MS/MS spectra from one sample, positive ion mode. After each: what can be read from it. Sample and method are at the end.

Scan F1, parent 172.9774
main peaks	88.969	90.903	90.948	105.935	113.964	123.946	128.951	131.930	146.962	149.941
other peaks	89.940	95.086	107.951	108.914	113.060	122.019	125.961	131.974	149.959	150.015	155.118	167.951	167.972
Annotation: Likely inorganic or metal-containing ion. Confidence 0.80. Retention 0.8 min.

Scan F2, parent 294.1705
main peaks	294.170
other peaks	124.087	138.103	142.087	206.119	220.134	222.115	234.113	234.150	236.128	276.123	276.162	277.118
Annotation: Ion formula probably C16H24NO4+. Retention 0.7 min.

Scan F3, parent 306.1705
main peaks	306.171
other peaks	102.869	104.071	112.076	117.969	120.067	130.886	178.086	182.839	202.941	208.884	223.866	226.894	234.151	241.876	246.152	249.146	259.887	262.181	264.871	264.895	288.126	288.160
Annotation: Ion formula probably C17H24NO4+. A better scan would help confirm this. Retention 0.7 min.

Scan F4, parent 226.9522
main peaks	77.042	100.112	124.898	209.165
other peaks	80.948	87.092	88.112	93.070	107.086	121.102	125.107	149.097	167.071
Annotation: Reads as salt cluster ion (C3H3O6Na4+). A better scan would help confirm this. Confidence 0.95. Retention 0.6 min.

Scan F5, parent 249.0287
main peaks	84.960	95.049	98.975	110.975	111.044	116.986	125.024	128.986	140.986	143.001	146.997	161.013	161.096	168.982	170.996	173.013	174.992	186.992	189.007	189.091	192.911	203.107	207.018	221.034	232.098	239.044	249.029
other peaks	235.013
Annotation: Reads as calcium adduct ion (CaC7H13O7+). Confidence 0.73. Retention 0.9 min.

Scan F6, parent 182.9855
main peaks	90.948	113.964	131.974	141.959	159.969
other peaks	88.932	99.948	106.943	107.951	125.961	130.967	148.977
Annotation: Likely inorganic or metal-containing ion. Confidence 0.80. Retention 0.8 min.

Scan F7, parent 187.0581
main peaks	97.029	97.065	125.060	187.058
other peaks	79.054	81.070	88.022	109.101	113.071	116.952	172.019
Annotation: C6H12NaO5+; most likely C6H12O5 as [M+Na]+. No structure assigned. A better scan would help confirm this. Confidence 0.73. Retention 0.9 min.
Peaks: m/z 79.054 C6H7+ (loss of H5NaO5) | m/z 97.029 C5H5O2+ (loss of CH7NaO3) | m/z 187.058 precursor

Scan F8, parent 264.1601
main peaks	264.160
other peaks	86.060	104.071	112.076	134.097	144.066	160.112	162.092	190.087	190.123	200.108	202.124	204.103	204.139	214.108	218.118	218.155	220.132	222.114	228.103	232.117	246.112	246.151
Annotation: The ion is C15H22NO3+. Confidence 0.95. Retention 0.7 min.
Peaks: m/z 86.060 C4H8NO+ (loss of C11H14O2) | m/z 104.071 C4H10NO2+ (loss of C11H12O) | m/z 112.076 C6H10NO+ (loss of C9H12O2) | m/z 134.097 C9H12N+ (loss of C6H10O3) | m/z 144.066 C6H10NO3+ (loss of C9H12) | m/z 160.112 C11H14N+ (loss of C4H8O3) | m/z 162.092 C10H12NO+ (loss of C5H10O2) | m/z 190.087 C11H12NO2+ (loss of C4H10O) | m/z 190.123 C12H16NO+ (loss of C3H6O2) | m/z 200.108 C13H14NO+ (loss of C2H8O2) | m/z 202.124 C13H16NO+ (loss of C2H6O2) | m/z 204.103 C12H14NO2+ (loss of C3H8O) | m/z 204.139 C13H18NO+ (loss of C2H4O2) | m/z 218.118 C13H16NO2+ (loss of C2H6O) | m/z 218.155 C14H20NO+ (loss of CH2O2) | m/z 222.114 C12H16NO3+ (loss of C3H6) | m/z 264.160 precursor

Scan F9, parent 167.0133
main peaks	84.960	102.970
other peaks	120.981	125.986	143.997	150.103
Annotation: Likely inorganic or metal-containing ion. Confidence 0.80. Retention 0.7 min.

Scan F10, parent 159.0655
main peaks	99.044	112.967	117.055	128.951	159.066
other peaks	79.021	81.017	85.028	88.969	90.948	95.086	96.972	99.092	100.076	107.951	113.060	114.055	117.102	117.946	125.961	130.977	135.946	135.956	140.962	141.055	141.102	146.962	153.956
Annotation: C7H11O4+; most likely C7H10O4 as [M+H]+. No structure assigned. Retention 0.8 min.

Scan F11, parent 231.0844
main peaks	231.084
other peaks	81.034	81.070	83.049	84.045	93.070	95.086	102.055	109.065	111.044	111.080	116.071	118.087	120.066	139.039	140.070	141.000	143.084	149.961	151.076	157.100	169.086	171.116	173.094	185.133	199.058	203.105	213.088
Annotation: The ion is C8H16NaO6+. A better scan would help confirm this. Retention 0.9 min.

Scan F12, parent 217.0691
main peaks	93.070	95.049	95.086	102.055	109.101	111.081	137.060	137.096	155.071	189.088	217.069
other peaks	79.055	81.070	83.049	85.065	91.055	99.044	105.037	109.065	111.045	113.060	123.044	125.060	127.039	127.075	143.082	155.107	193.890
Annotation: Ion formula probably C7H14NaO6+. A better scan would help confirm this. Confidence 0.86. Retention 0.7 min.
Peaks: m/z 79.055 C6H7+ (loss of CH7NaO6) | m/z 81.070 C6H9+ (loss of CH5NaO6) | m/z 83.049 C5H7O+ (loss of C2H7NaO5) | m/z 85.065 C5H9O+ (loss of C2H5NaO5) | m/z 91.055 C7H7+ (loss of H7NaO6) | m/z 95.049 C6H7O+ (loss of CH7NaO5) | m/z 99.044 C5H7O2+ (loss of C2H7NaO4) | m/z 109.065 C7H9O+ (loss of H5NaO5) | m/z 111.045 C6H7O2+ (loss of CH7NaO4) | m/z 113.060 C6H9O2+ (loss of CH5NaO4) | m/z 123.044 C7H7O2+ (loss of H7NaO4) | m/z 125.060 C7H9O2+ (loss of H5NaO4) | m/z 127.039 C6H7O3+ (loss of CH7NaO3) | m/z 217.069 precursor

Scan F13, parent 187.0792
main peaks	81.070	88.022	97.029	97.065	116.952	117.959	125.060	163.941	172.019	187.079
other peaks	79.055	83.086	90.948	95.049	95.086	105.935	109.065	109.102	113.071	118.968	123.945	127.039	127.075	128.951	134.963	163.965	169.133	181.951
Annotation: Ion formula probably C9H15O2S+. This ion alone may not settle the call. Confidence 0.79. Retention 0.9 min.
Peaks: m/z 79.055 C6H7+ (loss of C3H8O2S) | m/z 81.070 C6H9+ (loss of C3H6O2S) | m/z 83.086 C6H11+ (loss of C3H4O2S) | m/z 95.049 C6H7O+ (loss of C3H8OS) | m/z 95.086 C7H11+ (loss of C2H4O2S) | m/z 97.029 C5H5O2+ (loss of C4H10S) | m/z 97.065 C6H9O+ (loss of C3H6OS) | m/z 109.065 C7H9O+ (loss of C2H6OS) | m/z 109.102 C8H13+ (loss of CH2O2S) | m/z 125.060 C7H9O2+ (loss of C2H6S) | m/z 127.075 C7H11O2+ (loss of C2H4S) | m/z 187.079 precursor

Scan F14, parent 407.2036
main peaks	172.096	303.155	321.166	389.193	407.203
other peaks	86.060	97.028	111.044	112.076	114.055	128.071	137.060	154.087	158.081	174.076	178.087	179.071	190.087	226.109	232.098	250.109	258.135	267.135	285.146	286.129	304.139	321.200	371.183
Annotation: Losses from the precursor: H2O to 389.193, 2 H2O to 371.183. Candidate ion formulas, none certain: C17H31N2O9+ (score 0.64, explains 85%). The first would be C17H30N2O9 as [M+H]+. Under C17H31N2O9+: assigned ions: 389.193 C17H29N2O8+, 371.183 C17H27N2O7+, 321.166 C13H25N2O7+, 304.139 C13H22NO7+, 303.155 C13H23N2O6+, 286.129 C13H20NO6+, 285.146 C13H21N2O5+, 190.087 C11H12NO2+, 179.071 C10H11O3+, 178.087 C10H12NO2+, 174.076 C7H12NO4+, 172.096 C8H14NO3+, 158.081 C7H12NO3+, 154.087 C8H12NO2+, 137.060 C8H9O2+, 128.071 C6H10NO2+, 114.055 C5H8NO2+, 112.076 C6H10NO+, 111.044 C6H7O2+, 97.028 C5H5O2+, 86.060 C4H8NO+. Retention 0.9 min.

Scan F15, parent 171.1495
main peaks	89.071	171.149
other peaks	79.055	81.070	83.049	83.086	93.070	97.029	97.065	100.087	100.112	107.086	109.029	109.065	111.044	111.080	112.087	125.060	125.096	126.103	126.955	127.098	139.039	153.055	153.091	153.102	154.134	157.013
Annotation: C9H19N2O+; most likely C9H18N2O as [M+H]+. No structure assigned. Confidence 0.81. Retention 0.8 min.
Peaks: m/z 79.055 C6H7+ (loss of C3H12N2O) | m/z 81.070 C6H9+ (loss of C3H10N2O) | m/z 83.049 C5H7O+ (loss of C4H12N2) | m/z 83.086 C6H11+ (loss of C3H8N2O) | m/z 89.071 C3H9N2O+ (loss of C6H10) | m/z 93.070 C7H9+ (loss of C2H10N2O) | m/z 97.065 C6H9O+ (loss of C3H10N2) | m/z 100.112 C6H14N+ (loss of C3H5NO) | m/z 107.086 C8H11+ (loss of CH8N2O) | m/z 111.080 C7H11O+ (loss of C2H8N2) | m/z 125.096 C8H13O+ (loss of CH6N2) | m/z 171.149 precursor

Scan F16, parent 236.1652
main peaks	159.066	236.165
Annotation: Ion formula probably C14H22NO2+. A better scan would help confirm this. Some main peaks are unassigned, so the spectrum may be mixed. Retention 0.7 min.

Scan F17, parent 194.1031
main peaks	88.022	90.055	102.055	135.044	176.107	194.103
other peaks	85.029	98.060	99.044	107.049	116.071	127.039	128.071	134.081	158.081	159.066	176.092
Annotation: The ion is C7H16NO5+. Confidence 1.00. Retention 0.6 min.
Peaks: m/z 85.029 C4H5O2+ (loss of C3H11NO3) | m/z 90.055 C3H8NO2+ (loss of C4H8O3) | m/z 98.060 C5H8NO+ (loss of C2H8O4) | m/z 99.044 C5H7O2+ (loss of C2H9NO3) | m/z 102.055 C4H8NO2+ (loss of C3H8O3) | m/z 116.071 C5H10NO2+ (loss of C2H6O3) | m/z 127.039 C6H7O3+ (loss of CH9NO2) | m/z 128.071 C6H10NO2+ (loss of CH6O3) | m/z 134.081 C5H12NO3+ (loss of C2H4O2) | m/z 158.081 C7H12NO3+ (loss of 2 H2O) | m/z 159.066 C7H11O4+ (loss of H2O + NH3) | m/z 176.092 C7H14NO4+ (loss of H2O) | m/z 194.103 precursor

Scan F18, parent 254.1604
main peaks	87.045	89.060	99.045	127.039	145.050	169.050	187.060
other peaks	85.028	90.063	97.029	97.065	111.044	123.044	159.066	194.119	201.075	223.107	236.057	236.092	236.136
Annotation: Low-mass fragments fit 89.060 C4H9O2+. Retention 0.9 min.

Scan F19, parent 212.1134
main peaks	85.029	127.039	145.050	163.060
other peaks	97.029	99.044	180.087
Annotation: Tentatively Methyl beta-galactoside, COC1OC(CO)C(O)C(O)C1O or a related isomer (C7H14O6, [M+NH4]+). Likely class: Organooxygen compounds. Confidence 0.51. Retention 0.9 min.
Peaks: m/z 85.029 C4H5O2+ (loss of C3H13NO4) | m/z 97.029 C5H5O2+ (loss of C2H13NO4) | m/z 99.044 C5H7O2+ (loss of C2H11NO4) | m/z 127.039 C6H7O3+ (loss of CH11NO3) | m/z 145.050 C6H9O4+ (loss of CH9NO2) | m/z 163.060 C6H11O5+ (loss of CH7NO) | m/z 180.087 C6H14NO5+ (loss of CH4O)
Structure candidates for C7H14O6 [M+NH4]+, most likely first: 51% Methyl beta-galactoside, COC1OC(CO)C(O)C(O)C1O | 11% 1-(5-hydroxy-4-methoxy-1,3-dioxan-2-yl)ethane-1,2-diol, COC1OC(C(O)CO)OCC1O | 38% not listed

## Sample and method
Source given for the study: environmental samples
Instrument: Q Exactive
This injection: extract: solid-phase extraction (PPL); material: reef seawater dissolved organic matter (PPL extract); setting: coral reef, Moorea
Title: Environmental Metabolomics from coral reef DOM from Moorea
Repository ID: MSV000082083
